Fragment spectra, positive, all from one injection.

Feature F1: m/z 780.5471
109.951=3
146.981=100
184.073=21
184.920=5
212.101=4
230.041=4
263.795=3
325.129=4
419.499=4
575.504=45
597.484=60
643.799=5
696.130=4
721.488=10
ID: C42H80NNaO8P+; most likely C42H80NO8P as [M+Na]+. No structure assigned. (p = 0.81). Elutes at 19.0 min.
Assigned peaks: 575.504 C37H67O4+; 146.981 C2H5NaO4P+

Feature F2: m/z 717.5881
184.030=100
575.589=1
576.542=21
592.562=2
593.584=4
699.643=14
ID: C40H82N2O6P+; most likely C40H81N2O6P as [M+H]+. No structure assigned. (p = 0.72). Elutes at 19.2 min.

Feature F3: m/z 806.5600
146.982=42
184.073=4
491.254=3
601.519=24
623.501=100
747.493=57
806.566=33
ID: Probably PC 36:3, C44H82NO8P, as [M+Na]+. (p = 0.84). Elutes at 19.4 min.
Assigned peaks: 806.566 C44H82NNaO8P+ precursor; 747.493 C41H73NaO8P+; 601.519 C39H69O4+; 146.982 C2H5NaO4P+

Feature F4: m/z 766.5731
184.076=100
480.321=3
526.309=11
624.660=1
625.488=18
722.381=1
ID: Ion formula probably C44H81NO7P+. This scan alone may not settle the call. (p = 0.79). Elutes at 19.5 min.
Assigned peaks: 184.076 C12H10NO+

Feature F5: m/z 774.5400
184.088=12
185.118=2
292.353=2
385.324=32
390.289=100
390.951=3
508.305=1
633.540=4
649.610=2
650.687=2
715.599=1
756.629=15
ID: Composition C45H77NO7P+; not identified further. This scan alone may not settle the call. (p = 0.98). Elutes at 19.7 min.

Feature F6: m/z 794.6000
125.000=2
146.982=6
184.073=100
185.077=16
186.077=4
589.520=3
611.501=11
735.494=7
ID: Ion formula probably C46H85NO7P+. Likely class: Glycerophospholipids. (p = 0.63). Elutes at 19.8 min.
Assigned peaks: 184.073 C5H15NO4P+

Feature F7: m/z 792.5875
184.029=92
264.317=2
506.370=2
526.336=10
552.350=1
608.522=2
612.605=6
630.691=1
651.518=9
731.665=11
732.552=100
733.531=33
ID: Ion formula probably C46H83NO7P+. Elutes at 19.8 min.

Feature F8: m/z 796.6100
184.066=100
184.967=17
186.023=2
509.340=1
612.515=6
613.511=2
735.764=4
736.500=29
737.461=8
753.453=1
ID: Ion formula probably C46H85NO7P+. The selected precursor is its M+2 isotope peak. Elutes at 19.9 min.

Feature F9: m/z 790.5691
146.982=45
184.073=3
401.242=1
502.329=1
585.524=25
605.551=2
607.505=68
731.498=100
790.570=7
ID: C44H82NNaO7P+; most likely C44H82NO7P as [M+Na]+. No structure assigned. (p = 0.75). Elutes at 19.9 min.
Assigned peaks: 790.570 C44H82NNaO7P+ precursor; 731.498 C41H73NaO7P+; 585.524 C39H69O3+; 146.982 C2H5NaO4P+

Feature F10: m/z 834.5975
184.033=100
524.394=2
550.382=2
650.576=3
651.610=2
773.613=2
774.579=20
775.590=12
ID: Ion formula probably C48H85NO8P+. This scan alone may not settle the call. Elutes at 20.0 min.

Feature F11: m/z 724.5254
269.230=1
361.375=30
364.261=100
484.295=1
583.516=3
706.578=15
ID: Composition C41H75NO7P+; not identified further. This scan alone may not settle the call. (p = 0.98). Elutes at 20.0 min.
Assigned peaks: 364.261 C18H39NO4P+

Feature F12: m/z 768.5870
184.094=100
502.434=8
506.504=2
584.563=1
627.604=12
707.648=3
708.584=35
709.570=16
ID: Ion formula probably C44H83NO7P+. This scan alone may not settle the call. Elutes at 20.1 min.

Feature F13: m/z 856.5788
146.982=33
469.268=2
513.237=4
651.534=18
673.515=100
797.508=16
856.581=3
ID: Tentatively the lipid PC 40:6 (C48H84NO8P, [M+Na]+). (p = 0.61). Elutes at 20.1 min.
Assigned peaks: 856.581 C48H84NNaO8P+ precursor; 797.508 C45H75NaO8P+; 513.237 C27H39NaO6P+; 146.982 C2H5NaO4P+

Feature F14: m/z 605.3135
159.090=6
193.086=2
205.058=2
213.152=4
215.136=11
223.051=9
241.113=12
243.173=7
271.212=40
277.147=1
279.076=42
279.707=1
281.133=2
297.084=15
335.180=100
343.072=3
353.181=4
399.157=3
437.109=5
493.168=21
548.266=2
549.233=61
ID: Composition C33H51O6P2+; not identified further. This scan alone may not settle the call. Elutes at 20.2 min.

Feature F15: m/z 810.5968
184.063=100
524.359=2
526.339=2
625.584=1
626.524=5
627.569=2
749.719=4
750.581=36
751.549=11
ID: Ion formula probably C46H85NO8P+. Elutes at 20.4 min.

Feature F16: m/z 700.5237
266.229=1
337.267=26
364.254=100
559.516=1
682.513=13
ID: Composition C39H75NO7P+; not identified further. This scan alone may not settle the call. Elutes at 20.4 min.

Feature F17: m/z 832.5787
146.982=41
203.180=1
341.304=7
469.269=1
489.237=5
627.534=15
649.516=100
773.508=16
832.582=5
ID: Tentatively the lipid PC 38:4 (C46H84NO8P, [M+Na]+). (p = 0.50). Elutes at 20.6 min.
Assigned peaks: 832.582 C46H84NNaO8P+ precursor; 773.508 C43H75NaO8P+; 627.534 C41H71O4+; 489.237 C25H39NaO6P+; 341.304 C21H41O3+; 146.982 C2H5NaO4P+

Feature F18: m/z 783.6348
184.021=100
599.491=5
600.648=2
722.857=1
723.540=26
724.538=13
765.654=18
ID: Ion formula probably C45H88N2O6P+. This scan alone may not settle the call. Some main peaks are unassigned, so the spectrum may be mixed. Elutes at 20.6 min.

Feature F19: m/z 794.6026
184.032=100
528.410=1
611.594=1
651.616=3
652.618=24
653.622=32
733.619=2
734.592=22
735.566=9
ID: C46H85NO7P+; most likely C46H84NO7P as [M+H]+. No structure assigned. (p = 0.75). Elutes at 20.7 min.
Assigned peaks: 735.566 C44H80O6P+; 653.622 C45H81O2+

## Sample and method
Sample origin: Homo sapiens
Mass spectrometer: LTQ Velos ETD
Study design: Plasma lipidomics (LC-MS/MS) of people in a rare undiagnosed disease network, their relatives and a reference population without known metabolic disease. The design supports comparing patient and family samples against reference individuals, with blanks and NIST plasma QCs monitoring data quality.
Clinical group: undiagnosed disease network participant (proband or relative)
Method: LC-MS/MS lipidomics positive mode
Material: blood plasma
Project: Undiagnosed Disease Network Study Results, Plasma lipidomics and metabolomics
